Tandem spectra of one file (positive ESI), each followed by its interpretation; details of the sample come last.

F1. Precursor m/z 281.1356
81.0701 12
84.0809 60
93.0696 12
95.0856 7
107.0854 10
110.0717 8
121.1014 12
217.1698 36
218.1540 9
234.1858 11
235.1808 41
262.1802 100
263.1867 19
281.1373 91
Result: Small ions: 121.1014 C9H13+, 107.0854 C8H11+, 93.0696 C7H9+, 84.0809 C5H10N+, 81.0701 C6H9+. Often a marker: 84.0809 (lysine or pipecolate immonium); isomers are possible. Retention time: 3.5 min.

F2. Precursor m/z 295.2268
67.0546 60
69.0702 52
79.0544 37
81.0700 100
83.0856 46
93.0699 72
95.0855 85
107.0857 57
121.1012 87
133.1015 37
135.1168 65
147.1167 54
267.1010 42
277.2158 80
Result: Losses from the precursor: H2O to 277.2158. Small ions: 135.1168 C10H15+, 121.1012 C9H13+, 95.0855 C7H11+, 93.0699 C7H9+, 81.0700 C6H9+. Retention time: 3.5 min.

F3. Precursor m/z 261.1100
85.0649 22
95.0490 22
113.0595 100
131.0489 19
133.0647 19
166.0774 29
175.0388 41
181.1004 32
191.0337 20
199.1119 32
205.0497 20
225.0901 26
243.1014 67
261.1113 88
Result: Losses from the precursor: 2 H2O to 225.0901. Small ions: 113.0595 C6H9O2+, 95.0490 C6H7O+, 85.0649 C5H9O+. Retention time: 3.5 min.

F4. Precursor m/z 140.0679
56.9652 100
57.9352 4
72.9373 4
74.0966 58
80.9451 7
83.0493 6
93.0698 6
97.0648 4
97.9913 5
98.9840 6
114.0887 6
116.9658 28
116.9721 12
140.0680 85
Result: Best ion formula, uncertain: C5H11NNaO2+. The call may need more than this one scan. Some main peaks are unassigned, so the spectrum may be mixed. Retention time: 3.6 min.

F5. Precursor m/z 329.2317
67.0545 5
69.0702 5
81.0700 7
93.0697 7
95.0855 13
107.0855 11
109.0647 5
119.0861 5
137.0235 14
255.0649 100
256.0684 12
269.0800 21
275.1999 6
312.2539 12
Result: Best ion formula, uncertain: C18H33O5+. Some main peaks are unassigned, so the spectrum may be mixed. Retention time: 3.6 min.

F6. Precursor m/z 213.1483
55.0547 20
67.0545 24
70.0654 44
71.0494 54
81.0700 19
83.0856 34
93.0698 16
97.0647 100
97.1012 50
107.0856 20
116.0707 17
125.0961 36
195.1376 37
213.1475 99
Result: Losses from the precursor: H2O to 195.1376. Small ions: 125.0961 C8H13O+, 97.1012 C7H13+, 97.0647 C6H9O+, 83.0856 C6H11+, 71.0494 C4H7O+. Retention time: 3.5 min.

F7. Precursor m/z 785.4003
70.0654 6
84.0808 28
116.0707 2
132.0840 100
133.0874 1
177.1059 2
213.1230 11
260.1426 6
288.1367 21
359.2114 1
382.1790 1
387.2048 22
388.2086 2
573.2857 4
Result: C38H57N8O8S+; most likely C38H56N8O8S as [M+H]+. No structure assigned. Retention time: 3.6 min.
Structure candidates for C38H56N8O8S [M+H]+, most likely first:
  CSCCC(C(=O)NC(CCC(N)=O)C(=O)NC(C(=O)NC(Cc1c[nH]c2ccccc12)C(=O)N1CCCC1C(=O)N1CCCC1C(=O)O)C(C)C)N(C)C (in silico) 10%
  other 90%

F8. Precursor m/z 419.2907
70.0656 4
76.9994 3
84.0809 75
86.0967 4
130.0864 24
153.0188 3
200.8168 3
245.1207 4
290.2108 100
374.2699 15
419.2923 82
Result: Losses from the precursor: CH3NO to 374.2699. Small ions: 130.0864 C6H12NO2+, 84.0809 C5H10N+. Often a marker: 84.0809 (lysine or pipecolate immonium); isomers are possible. Tentative formulas, best first: C24H39N2O4+, score 0.37. Retention time: 3.5 min.

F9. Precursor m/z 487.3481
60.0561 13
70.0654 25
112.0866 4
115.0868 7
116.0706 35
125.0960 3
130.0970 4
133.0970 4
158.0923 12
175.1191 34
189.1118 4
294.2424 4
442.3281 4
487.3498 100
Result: Losses from the precursor: CH3NO to 442.3281. Small ions: 158.0923 C6H12N3O2+, 130.0970 C5H12N3O+, 116.0706 C5H10NO2+, 115.0868 C5H11N2O+, 70.0654 C4H8N+. Often a marker: 70.0654 (proline immonium); isomers are possible. Tentative formulas, best first: C24H47N4O6+, score 0.26. Retention time: 3.5 min.

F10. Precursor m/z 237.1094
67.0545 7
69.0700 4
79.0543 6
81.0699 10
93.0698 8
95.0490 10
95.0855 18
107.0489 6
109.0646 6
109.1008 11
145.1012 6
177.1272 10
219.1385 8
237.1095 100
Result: Small ions: 109.1008 C8H13+, 95.0855 C7H11+, 95.0490 C6H7O+, 93.0698 C7H9+, 81.0699 C6H9+. Retention time: 3.6 min.

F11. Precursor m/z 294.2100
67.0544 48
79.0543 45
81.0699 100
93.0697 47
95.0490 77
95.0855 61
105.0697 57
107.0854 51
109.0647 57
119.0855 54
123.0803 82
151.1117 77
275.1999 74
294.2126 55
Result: Small ions: 93.0697 C7H9+, 81.0699 C6H9+, 79.0543 C6H7+, 67.0544 C5H7+. Retention time: 3.6 min.

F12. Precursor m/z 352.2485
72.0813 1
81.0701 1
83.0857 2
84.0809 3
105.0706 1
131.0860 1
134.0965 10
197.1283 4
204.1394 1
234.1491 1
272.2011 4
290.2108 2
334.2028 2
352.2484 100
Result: Best ion formula, uncertain: C20H34NO4+. A better scan would help confirm this. Retention time: 3.5 min.

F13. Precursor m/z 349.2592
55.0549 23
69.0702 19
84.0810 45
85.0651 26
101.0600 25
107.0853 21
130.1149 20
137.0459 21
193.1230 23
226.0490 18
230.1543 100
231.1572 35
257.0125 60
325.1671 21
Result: Small ions: 137.0459 C5H5N4O+, 107.0853 C8H11+, 101.0600 C5H9O2+, 85.0651 C5H9O+, 84.0810 C5H10N+. Often a marker: 84.0810 (lysine or pipecolate immonium); isomers are possible. Retention time: 3.5 min.

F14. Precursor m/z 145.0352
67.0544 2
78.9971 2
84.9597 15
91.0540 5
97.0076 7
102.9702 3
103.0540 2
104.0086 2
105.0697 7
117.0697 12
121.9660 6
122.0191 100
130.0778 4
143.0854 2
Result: No annotation. Retention time: 3.5 min.

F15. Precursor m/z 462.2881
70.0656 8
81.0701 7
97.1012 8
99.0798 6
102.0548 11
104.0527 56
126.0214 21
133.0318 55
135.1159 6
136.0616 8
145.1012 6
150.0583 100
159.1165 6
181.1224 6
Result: Best ion formula, uncertain: C23H44NO6S+. Retention time: 3.5 min.

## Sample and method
Source: Mus musculus
Instrument: Q Exactive
Sleep: ad libitum
Strain: C57BL/6N
Time: necropsy
Treatment: MV
Method: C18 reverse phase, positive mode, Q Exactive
Latitude and longitude as deposited: 42.06 N, 87.67 W
Material: stool
Extract: methanol-water (1:1)
Study: ONR Primary - Stool
MassIVE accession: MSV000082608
